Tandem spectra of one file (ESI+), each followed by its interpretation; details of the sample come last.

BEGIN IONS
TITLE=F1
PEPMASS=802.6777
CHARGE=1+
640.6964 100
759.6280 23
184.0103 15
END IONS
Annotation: The ion is C46H92NO9+. A better scan would help confirm this. RT = 61.4 min

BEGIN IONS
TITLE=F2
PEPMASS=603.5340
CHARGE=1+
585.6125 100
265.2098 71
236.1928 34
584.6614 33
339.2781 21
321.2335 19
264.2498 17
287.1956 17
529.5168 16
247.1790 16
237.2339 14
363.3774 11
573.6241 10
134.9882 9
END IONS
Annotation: The ion is C39H71O4+. A better scan would help confirm this. RT = 61.9 min

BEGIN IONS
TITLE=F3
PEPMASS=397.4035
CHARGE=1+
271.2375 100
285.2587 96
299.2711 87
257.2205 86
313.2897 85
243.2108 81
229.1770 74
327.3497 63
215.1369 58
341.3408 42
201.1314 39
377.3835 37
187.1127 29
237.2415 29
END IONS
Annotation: Ion formula probably C26H53O2+. Some main peaks are unassigned, so the spectrum may be mixed. RT = 61.4 min

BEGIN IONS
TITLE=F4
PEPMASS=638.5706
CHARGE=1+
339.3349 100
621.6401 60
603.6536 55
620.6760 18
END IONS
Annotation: The ion is C39H76NO5+. A better scan would help confirm this. Some main peaks are unassigned, so the spectrum may be mixed. RT = 61.7 min

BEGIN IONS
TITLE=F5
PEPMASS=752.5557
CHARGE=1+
709.5148 100 C39H75NaO7P+ (loss of C2H5N)
164.0083 81 C2H8NNaO4P+
120.9661 51
307.2994 38 C21H39O+
441.2378 32 C21H39NaO6P+
589.5554 32
611.5377 29 C39H72NaO3+ (loss of C2H8NO4P)
752.5565 10 precursor
121.1011 10 C9H13+
361.2737 10 C23H37O3+
145.9978 10 C2H6NNaO3P+
135.1169 10 C10H15+
445.2693 9
95.0853 9 C7H11+
END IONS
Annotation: Probably PE O-36:2, C41H80NO7P, as [M+Na]+. This ion alone may not settle the call. RT = 61.0 min

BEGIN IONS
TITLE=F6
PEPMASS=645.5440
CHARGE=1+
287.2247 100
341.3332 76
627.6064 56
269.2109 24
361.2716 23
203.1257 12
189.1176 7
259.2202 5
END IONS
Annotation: Ion formula probably C41H73O5+. A better scan would help confirm this. Some main peaks are unassigned, so the spectrum may be mixed. RT = 61.8 min

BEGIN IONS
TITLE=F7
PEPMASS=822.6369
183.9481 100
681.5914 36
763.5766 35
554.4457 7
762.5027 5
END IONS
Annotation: Ion formula probably C48H89NO7P+. A better scan would help confirm this. Some main peaks are unassigned, so the spectrum may be mixed. RT = 61.2 min

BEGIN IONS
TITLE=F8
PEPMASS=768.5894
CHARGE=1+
184.0733 100 C5H15NO4P+
377.3047 87 C24H41O3+
146.9818 44
709.5143 44 C41H74O7P+ (loss of C3H9N)
563.5402 20 C37H71O3+
363.2897 17 C23H39O3+
392.2923 14 C20H43NO4P+
391.3205 12 C25H43O3+
294.3154 10 C20H40N+
585.5233 10 C39H69O3+ (loss of C5H14NO4P)
95.0853 9 C7H11+
307.2995 9 C21H39O+
627.5309 7
109.1010 6 C8H13+
END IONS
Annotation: Ion formula probably C44H83NO7P+. A better scan would help confirm this. RT = 61.2 min

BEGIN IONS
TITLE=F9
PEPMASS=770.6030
711.5292 100 C39H77NaO7P+ (loss of C3H9N)
184.0734 51
565.5553 32 C37H73O3+
770.6030 30 precursor
146.9818 18 C2H5NaO4P+
587.5379 11
END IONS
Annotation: Ion formula probably C42H86NNaO7P+. RT = 61.6 min

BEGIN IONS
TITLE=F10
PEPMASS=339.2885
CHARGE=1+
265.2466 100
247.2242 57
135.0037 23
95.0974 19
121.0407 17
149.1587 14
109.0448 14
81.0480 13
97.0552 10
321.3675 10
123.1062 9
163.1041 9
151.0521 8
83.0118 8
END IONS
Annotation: The ion is C21H39O3+. A better scan would help confirm this. Some main peaks are unassigned, so the spectrum may be mixed. RT = 61.5 min

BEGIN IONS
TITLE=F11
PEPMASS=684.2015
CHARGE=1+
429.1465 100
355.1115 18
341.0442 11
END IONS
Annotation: Reads as siloxane background ion. A better scan would help confirm this. RT = 61.3 min

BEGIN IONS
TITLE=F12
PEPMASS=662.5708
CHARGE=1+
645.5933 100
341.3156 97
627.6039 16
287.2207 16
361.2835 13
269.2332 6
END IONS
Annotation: Ion formula probably C41H76NO5+. A better scan would help confirm this. Some main peaks are unassigned, so the spectrum may be mixed. RT = 61.8 min

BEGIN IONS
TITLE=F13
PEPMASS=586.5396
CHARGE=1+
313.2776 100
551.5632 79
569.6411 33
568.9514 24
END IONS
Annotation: The ion is C35H72NO5+. Some main peaks are unassigned, so the spectrum may be mixed. RT = 61.1 min

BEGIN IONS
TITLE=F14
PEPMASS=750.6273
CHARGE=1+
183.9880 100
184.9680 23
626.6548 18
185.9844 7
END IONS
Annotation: Ion formula probably C42H87NO7P+. What was isolated is the M+2 isotope of that ion. RT = 61.4 min

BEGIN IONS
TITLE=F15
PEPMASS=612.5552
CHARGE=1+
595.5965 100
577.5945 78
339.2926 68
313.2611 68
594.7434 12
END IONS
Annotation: Ion formula probably C37H74NO5+. Some main peaks are unassigned, so the spectrum may be mixed. RT = 61.3 min

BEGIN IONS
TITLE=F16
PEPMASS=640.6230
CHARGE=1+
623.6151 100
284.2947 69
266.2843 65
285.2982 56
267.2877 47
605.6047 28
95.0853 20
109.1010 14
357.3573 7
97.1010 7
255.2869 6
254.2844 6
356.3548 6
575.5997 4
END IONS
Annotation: The ion is C40H82NO4+. RT = 61.6 min

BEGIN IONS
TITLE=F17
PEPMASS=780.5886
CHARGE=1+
420.3228 100 C22H47NO4P+
361.2759 22 C26H35N+•
762.6400 13
392.2883 11
639.6105 4
389.3048 4 C25H41O3+
END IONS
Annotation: Ion formula probably C45H83NO7P+. RT = 61.7 min

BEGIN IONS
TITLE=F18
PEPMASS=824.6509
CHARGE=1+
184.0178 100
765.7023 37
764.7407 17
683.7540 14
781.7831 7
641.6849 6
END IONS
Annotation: Ion formula probably C48H91NO7P+. A better scan would help confirm this. Some main peaks are unassigned, so the spectrum may be mixed. RT = 61.9 min

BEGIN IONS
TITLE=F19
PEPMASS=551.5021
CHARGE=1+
239.1784 100 C18H23+
495.3123 39
221.1315 13
137.0310 9
123.0212 9
533.5928 6
125.0339 6
151.0444 6
165.0705 4
END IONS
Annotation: The ion is C35H67O4+. Class: Glycerolipids. A better scan would help confirm this. RT = 61.1 min

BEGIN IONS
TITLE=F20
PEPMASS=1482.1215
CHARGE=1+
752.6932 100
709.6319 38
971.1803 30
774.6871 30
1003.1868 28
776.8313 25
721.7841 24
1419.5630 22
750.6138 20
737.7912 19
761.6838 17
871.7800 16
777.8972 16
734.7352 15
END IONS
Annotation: Ion formula probably C82H160N2NaO14P2+. This ion alone may not settle the call. Some main peaks are unassigned, so the spectrum may be mixed. RT = 60.9 min

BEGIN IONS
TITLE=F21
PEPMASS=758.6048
184.0733 100 C5H15NO4P+
394.3394 17
617.5866 15 C41H77O3+ (loss of C2H8NO4P)
395.3428 13
368.3241 10
393.3361 8 C25H45O3+
369.3268 6
340.2927 6
367.3193 6 C23H43O3+
339.2893 4 C21H39O3+
END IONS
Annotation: Ion formula probably C43H85NO7P+. Class: Glycerophospholipids. RT = 61.2 min

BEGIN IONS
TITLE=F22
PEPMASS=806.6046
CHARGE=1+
420.3639 100 C30H46N+
387.3043 34 C29H39+
446.3760 31 C25H53NO3P+
788.6827 15
665.6609 7
361.2888 5 C27H37+
END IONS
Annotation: Ion formula probably C47H85NO7P+. A better scan would help confirm this. RT = 61.6 min

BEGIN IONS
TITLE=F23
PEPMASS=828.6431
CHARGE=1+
183.9995 100 C3H7NO6P+
785.6388 62 C46H90O7P+ (loss of HNCO)
769.6391 15
629.7440 12
687.6853 11
705.7598 6
768.7024 4
END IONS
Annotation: Ion formula probably C47H91NO8P+. A better scan would help confirm this. RT = 61.0 min

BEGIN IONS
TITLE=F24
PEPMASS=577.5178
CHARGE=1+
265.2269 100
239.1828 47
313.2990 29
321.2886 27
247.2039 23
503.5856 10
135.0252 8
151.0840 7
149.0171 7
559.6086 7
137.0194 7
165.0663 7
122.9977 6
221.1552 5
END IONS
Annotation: Ion formula probably C37H69O4+. A better scan would help confirm this. RT = 61.3 min

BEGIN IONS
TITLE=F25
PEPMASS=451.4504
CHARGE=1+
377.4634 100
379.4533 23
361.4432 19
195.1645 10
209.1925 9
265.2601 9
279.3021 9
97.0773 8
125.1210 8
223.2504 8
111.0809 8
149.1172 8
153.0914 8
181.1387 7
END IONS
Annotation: Ion formula probably C30H59O2+. RT = 61.4 min

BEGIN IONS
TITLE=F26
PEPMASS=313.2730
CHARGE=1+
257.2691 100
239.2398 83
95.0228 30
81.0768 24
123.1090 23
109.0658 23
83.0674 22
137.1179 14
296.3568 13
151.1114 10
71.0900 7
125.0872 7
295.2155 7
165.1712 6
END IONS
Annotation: Ion formula probably C19H37O3+. A better scan would help confirm this. RT = 61.3 min

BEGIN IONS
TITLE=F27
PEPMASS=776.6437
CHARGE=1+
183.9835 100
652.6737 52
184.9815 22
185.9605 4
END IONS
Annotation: Ion formula probably C44H89NO7P+. What was isolated is the M+2 isotope of that ion. RT = 61.4 min

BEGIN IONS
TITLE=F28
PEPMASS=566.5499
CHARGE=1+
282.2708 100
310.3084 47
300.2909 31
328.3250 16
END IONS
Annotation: Ion formula probably C36H72NO3+. A better scan would help confirm this. Some main peaks are unassigned, so the spectrum may be mixed. RT = 61.9 min

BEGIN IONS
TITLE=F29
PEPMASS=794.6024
735.5292 100 C41H77NaO7P+ (loss of C3H9N)
184.0734 49
146.9818 38 C2H5NaO4P+
794.6034 29 precursor
589.5551 17
611.5377 14
307.2995 8 C21H39O+
END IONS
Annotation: Tentatively the lipid PC O-36:2 (C44H86NO7P, [M+Na]+). RT = 61.0 min

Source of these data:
Species: Homo sapiens
Mass spectrometer: LTQ Orbitrap Velos
Study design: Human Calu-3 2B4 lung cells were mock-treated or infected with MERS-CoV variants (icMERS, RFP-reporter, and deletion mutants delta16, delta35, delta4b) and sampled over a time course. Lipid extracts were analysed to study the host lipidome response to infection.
Time: 12 hours
Material: Calu-3 2B4 cells
Treatment: MERS-CoV delta4b mutant infection
Method: lipidomics, positive mode
Data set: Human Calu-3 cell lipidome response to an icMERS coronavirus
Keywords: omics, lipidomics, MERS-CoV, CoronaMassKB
